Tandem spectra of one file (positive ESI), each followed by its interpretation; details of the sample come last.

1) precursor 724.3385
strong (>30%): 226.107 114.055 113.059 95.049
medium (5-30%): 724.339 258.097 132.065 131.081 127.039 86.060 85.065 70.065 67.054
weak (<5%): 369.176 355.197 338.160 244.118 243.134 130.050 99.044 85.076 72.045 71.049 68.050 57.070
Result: Tentative composition C33H50N5O13+. This ion alone may not settle the call. Eluted at 3.7 min.
Peaks:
724.339 = C33H50N5O13+ (precursor)
226.107 = C11H16NO4+
132.065 = C5H10NO3+
131.081 = C5H11N2O2+
130.050 = C5H8NO3+
127.039 = C6H7O3+
114.055 = C5H8NO2+
113.059 = C6H9O2+
99.044 = C5H7O2+
95.049 = C6H7O+
86.060 = C4H8NO+
85.065 = C5H9O+
70.065 = C4H8N+
67.054 = C5H7+

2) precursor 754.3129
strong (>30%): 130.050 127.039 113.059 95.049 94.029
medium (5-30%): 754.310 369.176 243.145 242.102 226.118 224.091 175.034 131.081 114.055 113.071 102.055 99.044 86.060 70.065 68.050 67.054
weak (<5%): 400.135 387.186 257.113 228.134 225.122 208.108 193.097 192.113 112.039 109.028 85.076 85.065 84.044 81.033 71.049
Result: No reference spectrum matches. Formula candidates: C33H48N5O15+, score 0.12. By mass alone: 131.081 C5H11N2O2+, 130.050 C5H8NO3+, 127.039 C6H7O3+, 114.055 C5H8NO2+, 113.071 C5H9N2O+, 113.059 C6H9O2+, 102.055 C4H8NO2+, 99.044 C5H7O2+, 95.049 C6H7O+, 94.029 C5H4NO+, 86.060 C4H8NO+, 70.065 C4H8N+, 68.050 C4H6N+, 67.054 C5H7+. Eluted at 3.7 min.

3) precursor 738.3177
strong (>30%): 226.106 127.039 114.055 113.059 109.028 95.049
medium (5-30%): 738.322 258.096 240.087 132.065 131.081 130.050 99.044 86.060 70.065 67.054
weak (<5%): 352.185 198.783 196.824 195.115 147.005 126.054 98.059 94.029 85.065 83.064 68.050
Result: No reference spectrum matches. Formula: undetermined. By mass alone: 132.065 C5H10NO3+, 131.081 C5H11N2O2+, 130.050 C5H8NO3+, 127.039 C6H7O3+, 114.055 C5H8NO2+, 113.059 C6H9O2+, 109.028 C6H5O2+, 99.044 C5H7O2+, 95.049 C6H7O+, 86.060 C4H8NO+, 70.065 C4H8N+, 67.054 C5H7+. Commonly read as 70.065 (proline immonium), though other structures fit. Eluted at 3.7 min.

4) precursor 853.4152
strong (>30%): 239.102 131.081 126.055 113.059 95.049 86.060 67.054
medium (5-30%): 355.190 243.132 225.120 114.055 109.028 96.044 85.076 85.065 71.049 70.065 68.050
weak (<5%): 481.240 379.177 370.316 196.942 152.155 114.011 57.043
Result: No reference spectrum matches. Formula: undetermined. By mass alone: 131.081 C5H11N2O2+, 126.055 C6H8NO2+, 114.055 C5H8NO2+, 113.059 C6H9O2+, 109.028 C6H5O2+, 96.044 C5H6NO+, 95.049 C6H7O+, 86.060 C4H8NO+, 85.076 C4H9N2+, 85.065 C5H9O+, 71.049 C4H7O+, 70.065 C4H8N+, 68.050 C4H6N+, 67.054 C5H7+. Commonly read as 70.065 (proline immonium), though other structures fit. Eluted at 3.7 min.

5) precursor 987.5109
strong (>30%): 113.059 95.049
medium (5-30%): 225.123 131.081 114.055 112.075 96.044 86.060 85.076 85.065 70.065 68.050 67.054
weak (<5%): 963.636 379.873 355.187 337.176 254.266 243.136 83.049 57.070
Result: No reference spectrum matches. Formula: undetermined. By mass alone: 131.081 C5H11N2O2+, 114.055 C5H8NO2+, 113.059 C6H9O2+, 112.075 C6H10NO+, 96.044 C5H6NO+, 95.049 C6H7O+, 86.060 C4H8NO+, 85.076 C4H9N2+, 85.065 C5H9O+, 70.065 C4H8N+, 68.050 C4H6N+, 67.054 C5H7+. Eluted at 3.7 min.

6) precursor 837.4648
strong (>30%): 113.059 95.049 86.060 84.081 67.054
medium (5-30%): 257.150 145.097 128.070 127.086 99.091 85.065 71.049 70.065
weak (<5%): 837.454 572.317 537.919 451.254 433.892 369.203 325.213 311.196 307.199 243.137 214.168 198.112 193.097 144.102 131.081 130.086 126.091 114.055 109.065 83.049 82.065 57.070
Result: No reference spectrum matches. Formula: undetermined. By mass alone: 145.097 C6H13N2O2+, 128.070 C6H10NO2+, 127.086 C6H11N2O+, 113.059 C6H9O2+, 99.091 C5H11N2+, 95.049 C6H7O+, 86.060 C4H8NO+, 85.065 C5H9O+, 84.081 C5H10N+, 71.049 C4H7O+, 70.065 C4H8N+, 67.054 C5H7+. Commonly read as 84.081 (lysine or pipecolate immonium), though other structures fit. Eluted at 3.7 min.

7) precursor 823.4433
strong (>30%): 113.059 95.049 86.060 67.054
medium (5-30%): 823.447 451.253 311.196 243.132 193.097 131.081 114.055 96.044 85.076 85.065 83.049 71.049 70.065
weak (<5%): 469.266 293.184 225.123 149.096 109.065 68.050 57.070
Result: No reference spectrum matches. Formula: undetermined. By mass alone: 131.081 C5H11N2O2+, 114.055 C5H8NO2+, 113.059 C6H9O2+, 96.044 C5H6NO+, 95.049 C6H7O+, 86.060 C4H8NO+, 85.076 C4H9N2+, 85.065 C5H9O+, 83.049 C5H7O+, 71.049 C4H7O+, 70.065 C4H8N+, 67.054 C5H7+. Commonly read as 70.065 (proline immonium), though other structures fit. Eluted at 3.6 min.

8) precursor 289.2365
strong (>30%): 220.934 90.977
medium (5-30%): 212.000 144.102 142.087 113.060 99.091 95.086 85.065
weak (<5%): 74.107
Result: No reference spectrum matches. Formula: undetermined. By mass alone: 99.091 C5H11N2+, 85.065 C5H9O+. Eluted at 3.7 min.

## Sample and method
Organisms in the study include: Phaeomoniella chlamydospora, Phaeoacremonium aleophilum, Eutypa lata
MS platform: Q Exactive
Sample: material: fungal culture extract
Data set: Fungal Siderophores
MassIVE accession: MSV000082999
